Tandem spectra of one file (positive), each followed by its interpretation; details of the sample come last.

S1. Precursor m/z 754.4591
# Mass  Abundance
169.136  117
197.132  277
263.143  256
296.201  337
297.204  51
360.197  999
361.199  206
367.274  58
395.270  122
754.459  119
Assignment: C39H60N7O8+; most likely C39H59N7O8 as [M+H]+. No structure assigned. (p = 0.89). Observed at 4.0 min.
Peaks: 754.459: C39H60N7O8+ (precursor) | 263.143: C19H19O+ | 197.132: C15H17+
Chance of each structure for C39H59N7O8 [M+H]+: CC(C)C(N)C(=O)N1CCCC1C(=O)NC(C(=O)NC(C(=O)N1CCCC1C(=O)N1CCCC1C(=O)NC(Cc1ccccc1)C(=O)O)C(C)C)C(C)C (in silico) (0.12) | something else (0.88)

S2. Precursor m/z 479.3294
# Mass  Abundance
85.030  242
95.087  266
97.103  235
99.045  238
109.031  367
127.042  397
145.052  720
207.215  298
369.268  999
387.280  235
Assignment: By mass alone: 97.103 C7H13+, 95.087 C7H11+, 85.030 C4H5O2+. Observed at 6.1 min.

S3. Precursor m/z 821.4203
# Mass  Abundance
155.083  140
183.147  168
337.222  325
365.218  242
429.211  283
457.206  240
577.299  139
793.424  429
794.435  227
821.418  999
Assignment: C41H57N8O10+; most likely C41H56N8O10 as [M+H]+. No structure assigned. (p = 0.77). Observed at 4.6 min.
Peaks: 821.418: C41H57N8O10+ (precursor) | 793.424: C40H57N8O9+ (CO lost) | 155.083: C7H11N2O2+

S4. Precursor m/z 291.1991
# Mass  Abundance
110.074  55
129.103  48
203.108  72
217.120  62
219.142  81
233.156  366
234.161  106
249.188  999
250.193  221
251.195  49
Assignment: Composition C18H27O3+; not identified further. This scan alone may not settle the call. Some main peaks are unassigned, so the spectrum may be mixed. Observed at 6.5 min.

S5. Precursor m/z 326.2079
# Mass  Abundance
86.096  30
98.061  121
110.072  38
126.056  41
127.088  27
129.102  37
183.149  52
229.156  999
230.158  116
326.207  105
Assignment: [M+H]+ of C16H27N3O4; a weak lead is Pro-Pro-Ile, CCC(C)C(NC(=O)C1CCCN1C(=O)C1CCCN1)C(=O)O or something close to it. (p = 0.51). Observed at 2.5 min.
Peaks: 326.207: C16H28N3O4+ (precursor) | 229.156: C11H21N2O3+ (C5H7NO lost) | 183.149: C10H19N2O+ | 126.056: C6H8NO2+ | 98.061: C5H8NO+
Chance of each structure for C16H27N3O4 [M+H]+: Pro-Pro-Ile, CCC(C)C(NC(=O)C1CCCN1C(=O)C1CCCN1)C(=O)O (0.12) | Pro-Pro-Leu, CC(C)CC(NC(=O)C1CCCN1C(=O)C1CCCN1)C(=O)O (0.03) | something else (0.85)

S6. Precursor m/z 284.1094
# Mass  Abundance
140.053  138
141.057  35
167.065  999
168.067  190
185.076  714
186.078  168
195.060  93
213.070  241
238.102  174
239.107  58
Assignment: Formula candidates: C12H18N3O3S+ 0.14. Observed at 5.0 min.

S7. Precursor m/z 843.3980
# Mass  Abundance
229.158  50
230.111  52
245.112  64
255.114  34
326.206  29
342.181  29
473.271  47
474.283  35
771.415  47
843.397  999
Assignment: C41H56N8NaO10+; most likely C41H56N8O10 as [M+Na]+. No structure assigned. Another ion of the same compound would help confirm this. (p = 0.73). Observed at 4.5 min.

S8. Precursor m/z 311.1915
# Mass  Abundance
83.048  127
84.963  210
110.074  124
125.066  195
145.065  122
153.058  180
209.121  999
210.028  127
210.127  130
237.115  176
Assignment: Unknown. Observed at 5.6 min.

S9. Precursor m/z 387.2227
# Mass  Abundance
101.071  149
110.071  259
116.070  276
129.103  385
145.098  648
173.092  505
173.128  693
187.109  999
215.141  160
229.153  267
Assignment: C17H31N4O6+; most likely C17H30N4O6 as [M+H]+. No structure assigned. (p = 0.86). Observed at 2.3 min.
Peaks: 229.153: C11H21N2O3+ | 187.109: C8H15N2O3+ | 173.128: C8H17N2O2+ | 173.092: C7H13N2O3+ | 145.098: C6H13N2O2+ | 129.103: C6H13N2O+ | 116.070: C5H10NO2+ | 110.071: C5H8N3+ | 101.071: C4H9N2O+

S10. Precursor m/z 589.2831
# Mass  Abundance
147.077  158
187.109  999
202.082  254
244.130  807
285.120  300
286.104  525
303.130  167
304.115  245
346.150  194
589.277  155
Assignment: Best ion formula, uncertain: C24H41N6O11+. This scan alone may not settle the call. (p = 0.65). Observed at 2.1 min.
Peaks: 589.277: C24H41N6O11+ (precursor) | 244.130: C10H18N3O4+ | 202.082: C7H12N3O4+ | 187.109: C8H15N2O3+ | 147.077: C5H11N2O3+

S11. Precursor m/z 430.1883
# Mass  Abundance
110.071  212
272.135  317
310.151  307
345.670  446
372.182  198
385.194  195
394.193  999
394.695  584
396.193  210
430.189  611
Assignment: Unassigned. Observed at 4.6 min.

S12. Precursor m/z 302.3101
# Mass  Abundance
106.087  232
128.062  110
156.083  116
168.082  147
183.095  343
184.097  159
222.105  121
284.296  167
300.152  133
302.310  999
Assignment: Unknown. Observed at 6.0 min.

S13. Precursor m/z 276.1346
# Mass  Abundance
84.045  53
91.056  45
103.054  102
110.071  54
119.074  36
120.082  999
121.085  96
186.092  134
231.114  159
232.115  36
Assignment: [M+H]+ of C14H17N3O3; a weak lead is Cyclo(S-Phe-S-Gln), NC(=O)CCC1NC(=O)C(Cc2ccccc2)NC1=O or something close to it. (p = 0.66). Observed at 2.3 min.
Peaks: 231.114: C13H15N2O2+ (CH3NO lost) | 186.092: C12H12NO+ (C2H6N2O2 lost) | 120.082: C8H10N+ | 110.071: C5H8N3+ | 103.054: C8H7+ | 91.056: C7H7+ | 84.045: C4H6NO+
Chance of each structure for C14H17N3O3 [M+H]+: Cyclo(S-Phe-S-Gln), NC(=O)CCC1NC(=O)C(Cc2ccccc2)NC1=O (0.66) | something else (0.34)

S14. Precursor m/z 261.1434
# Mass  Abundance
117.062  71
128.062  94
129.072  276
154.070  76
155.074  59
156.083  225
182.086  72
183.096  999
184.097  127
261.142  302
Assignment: Formula candidates: C15H21N2S+ 0.13. Losses from the precursor: C6H6 to 183.096. Observed at 6.2 min.

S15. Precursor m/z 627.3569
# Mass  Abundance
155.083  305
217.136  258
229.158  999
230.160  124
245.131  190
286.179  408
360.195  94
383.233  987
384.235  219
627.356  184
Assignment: C32H47N6O7+; most likely C32H46N6O7 as [M+H]+. No structure assigned. Likely class: Polypeptides. This scan alone may not settle the call. (p = 0.83). Observed at 3.7 min.
Peaks: 627.356: C32H47N6O7+ (precursor) | 217.136: C13H17N2O+ | 155.083: C7H11N2O2+
Chance of each structure for C32H46N6O7 [M+H]+: Isoleucine, L-prolyl-phenylalanyl-prolylglycyl-prolyl-, CCC(C)C(NC(=O)C1CCCN1C(=O)CNC(=O)C1CCCN1C(=O)C(Cc1ccccc1)NC(=O)C1CCCN1)C(=O)O (0.16) | CC(C)CC(NC(=O)C1CCCN1C(=O)CNC(=O)C1CCCN1C(=O)C(N)Cc1ccccc1)C(=O)N1CCCC1C(=O)O (in silico) (0.04) | something else (0.80)

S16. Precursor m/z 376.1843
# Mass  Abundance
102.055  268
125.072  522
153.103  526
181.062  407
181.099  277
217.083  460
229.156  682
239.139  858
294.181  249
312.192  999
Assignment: By mass alone: 102.055 C4H8NO2+. Observed at 2.0 min.

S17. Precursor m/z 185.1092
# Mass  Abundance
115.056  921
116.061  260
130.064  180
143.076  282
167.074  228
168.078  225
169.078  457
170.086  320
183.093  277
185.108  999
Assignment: C12H13N2+; most likely C12H12N2 as [M+H]+. No structure assigned. (p = 0.87). Observed at 4.6 min.
Peaks: 185.108: C12H13N2+ (precursor) | 130.064: C9H8N+ (C3H5N lost) | 115.056: C9H7+ (C3H6N2 lost)
Chance of each structure for C12H12N2 [M+H]+: Harmalan, CC1=NCCc2c1[nH]c1ccccc21 (0.25) | something else (0.75)

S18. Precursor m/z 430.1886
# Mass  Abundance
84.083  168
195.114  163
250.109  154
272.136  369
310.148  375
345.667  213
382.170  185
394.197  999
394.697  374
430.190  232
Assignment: Unknown. Observed at 4.6 min.

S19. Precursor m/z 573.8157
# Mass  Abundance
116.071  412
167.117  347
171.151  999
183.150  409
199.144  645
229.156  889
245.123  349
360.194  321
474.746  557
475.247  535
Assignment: By mass alone: 116.071 C5H10NO2+. Observed at 4.1 min.

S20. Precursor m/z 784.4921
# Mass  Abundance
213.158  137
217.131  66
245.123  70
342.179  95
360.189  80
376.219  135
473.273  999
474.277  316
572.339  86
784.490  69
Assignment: C41H66N7O8+; most likely C41H65N7O8 as [M+H]+. No structure assigned. (p = 0.70). Observed at 4.5 min.
Peaks: 784.490: C41H66N7O8+ (precursor) | 217.131: C8H17N4O3+

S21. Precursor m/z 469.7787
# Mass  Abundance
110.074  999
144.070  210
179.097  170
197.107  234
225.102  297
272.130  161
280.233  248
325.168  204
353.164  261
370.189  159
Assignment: Not annotated. Observed at 5.1 min.

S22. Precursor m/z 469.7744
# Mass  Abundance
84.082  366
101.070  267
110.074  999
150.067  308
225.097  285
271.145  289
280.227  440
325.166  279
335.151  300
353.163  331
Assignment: By mass alone: 101.070 C4H9N2O+, 84.082 C5H10N+. Possible markers: 84.082 (lysine or pipecolate immonium). Observed at 5.1 min.

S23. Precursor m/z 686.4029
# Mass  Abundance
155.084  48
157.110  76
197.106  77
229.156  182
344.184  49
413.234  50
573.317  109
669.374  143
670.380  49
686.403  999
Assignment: [M+H]+ of C33H51N9O7; a weak lead is CCC(C)C(NC(=O)C1CCCN1C(=O)C(Cc1ccccc1)NC(=O)C1CCCN1C(=O)CNC(=O)C(N)CCCNC(=N)N)C(=O)O or something close to it. (p = 0.61). Observed at 3.6 min.
Peaks: 686.403: C33H52N9O7+ (precursor) | 669.374: C33H49N8O7+ (NH3 lost) | 197.106: C13H13N2+ | 155.084: C12H11+
Chance of each structure for C33H51N9O7 [M+H]+: CCC(C)C(NC(=O)C1CCCN1C(=O)C(Cc1ccccc1)NC(=O)C1CCCN1C(=O)CNC(=O)C(N)CCCNC(=N)N)C(=O)O (0.61) | CC(C)CC(NC(=O)C1CCCN1C(=O)C(Cc1ccccc1)NC(=O)C1CCCN1C(=O)CNC(=O)C(N)CCCNC(=N)N)C(=O)O (in silico) (0.03) | something else (0.36)

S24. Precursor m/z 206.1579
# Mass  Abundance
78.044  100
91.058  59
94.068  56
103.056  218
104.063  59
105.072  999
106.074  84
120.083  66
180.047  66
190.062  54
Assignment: Formula candidates: C10H24NOS+ 0.26. Observed at 5.9 min.

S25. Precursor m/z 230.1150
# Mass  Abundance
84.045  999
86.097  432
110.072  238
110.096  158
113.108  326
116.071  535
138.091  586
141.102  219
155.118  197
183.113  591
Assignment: By mass alone: 116.071 C5H10NO2+, 113.108 C6H13N2+, 86.097 C5H12N+, 84.045 C4H6NO+. Possible markers: 86.097 (leucine or isoleucine immonium), 84.045 (glutamate or glutamine fragment). Observed at 1.9 min.

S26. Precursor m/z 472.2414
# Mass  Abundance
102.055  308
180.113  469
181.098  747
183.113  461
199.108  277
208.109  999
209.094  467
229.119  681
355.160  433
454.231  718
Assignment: C20H34N5O8+; most likely C20H33N5O8 as [M+H]+. No structure assigned. (p = 0.70). Observed at 2.1 min.
Peaks: 454.231: C20H32N5O7+ (H2O lost) | 355.160: C15H23N4O6+ | 229.119: C10H17N2O4+ | 208.109: C10H14N3O2+ | 199.108: C9H15N2O3+ | 183.113: C9H15N2O2+ | 181.098: C9H13N2O2+ | 180.113: C9H14N3O+ | 102.055: C4H8NO2+
Chance of each structure for C20H33N5O8 [M+H]+: CC(C)C(NC(=O)C(CCC(=O)O)NC(=O)C1CCCN1C(=O)C(N)CCC(N)=O)C(=O)O (in silico) (0.13) | CC(C)C(NC(=O)C(CCC(=O)O)NC(=O)C(CCC(N)=O)NC(=O)C1CCCN1)C(=O)O (in silico) (0.03) | something else (0.84)

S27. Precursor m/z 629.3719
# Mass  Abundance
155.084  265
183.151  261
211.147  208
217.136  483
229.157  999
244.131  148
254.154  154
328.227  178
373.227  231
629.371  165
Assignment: [M+H]+ of C32H48N6O7; a weak lead is CCC(C)C(NC(=O)C1CCCN1C(=O)C(Cc1ccccc1)NC(=O)C1CCCN1C(=O)CN)C(=O)NC(C(=O)O)C(C)C or something close to it. (p = 0.51). Observed at 4.0 min.
Peaks: 629.371: C32H49N6O7+ (precursor) | 328.227: C21H30NO2+ | 254.154: C17H20NO+ | 217.136: C13H17N2O+ | 183.151: C10H19N2O+ | 155.084: C12H11+
Chance of each structure for C32H48N6O7 [M+H]+: CCC(C)C(NC(=O)C1CCCN1C(=O)C(Cc1ccccc1)NC(=O)C1CCCN1C(=O)CN)C(=O)NC(C(=O)O)C(C)C (0.33) | CC(C)CC(NC(=O)C1CCCN1C(=O)C(Cc1ccccc1)NC(=O)C1CCCN1C(=O)CN)C(=O)NC(C(=O)O)C(C)C (in silico) (0.04) | something else (0.63)

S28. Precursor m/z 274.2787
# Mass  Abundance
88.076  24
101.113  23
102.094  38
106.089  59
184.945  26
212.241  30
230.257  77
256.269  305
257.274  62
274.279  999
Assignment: Losses from the precursor: H2O to 256.269. Observed at 5.3 min.

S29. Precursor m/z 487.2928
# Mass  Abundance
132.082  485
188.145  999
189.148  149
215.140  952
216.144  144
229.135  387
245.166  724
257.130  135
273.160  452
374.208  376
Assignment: C26H39N4O5+; most likely C26H38N4O5 as [M+H]+. No structure assigned. (p = 0.76). Observed at 4.2 min.
Peaks: 273.160: C16H21N2O2+ | 245.166: C15H21N2O+ | 229.135: C14H17N2O+ | 215.140: C10H19N2O3+ | 188.145: C13H18N+ | 132.082: C9H10N+

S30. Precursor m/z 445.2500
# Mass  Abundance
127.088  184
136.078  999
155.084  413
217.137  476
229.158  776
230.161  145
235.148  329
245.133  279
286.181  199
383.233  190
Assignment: By mass alone: 127.088 C6H11N2O+. Observed at 4.1 min.

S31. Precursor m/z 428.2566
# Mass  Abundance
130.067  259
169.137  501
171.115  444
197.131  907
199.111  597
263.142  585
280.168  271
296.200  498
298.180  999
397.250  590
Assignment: Formula candidates: C21H38N3O4S+ 0.15. Observed at 4.0 min.

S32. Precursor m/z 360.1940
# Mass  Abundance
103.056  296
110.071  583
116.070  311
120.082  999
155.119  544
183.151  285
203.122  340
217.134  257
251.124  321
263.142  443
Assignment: Formula candidates: C16H30N3O4S+ 0.10. By mass alone: 116.070 C5H10NO2+. Observed at 3.6 min.

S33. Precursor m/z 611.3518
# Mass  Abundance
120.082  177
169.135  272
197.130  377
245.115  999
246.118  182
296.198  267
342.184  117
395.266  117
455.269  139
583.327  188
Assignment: By mass alone: 169.135 C9H17N2O+. Observed at 4.2 min.

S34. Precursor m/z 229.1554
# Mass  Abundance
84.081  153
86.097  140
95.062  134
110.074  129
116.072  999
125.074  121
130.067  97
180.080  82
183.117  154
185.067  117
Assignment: C11H21N2O3+; most likely C11H20N2O3 as [M+H]+. No structure assigned. Likely class: Carboxylic acids and derivatives. (p = 0.80). Observed at 2.1 min.
Peaks: 116.072: C5H10NO2+ | 86.097: C5H12N+ | 84.081: C5H10N+

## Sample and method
Source given for the study: environmental samples
Acquired on: maXis
Preparation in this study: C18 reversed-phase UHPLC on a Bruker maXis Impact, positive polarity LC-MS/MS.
Material: bacterial isolate
Setting: cave
Dataset: Cave Bacteria Metabolic Profiling
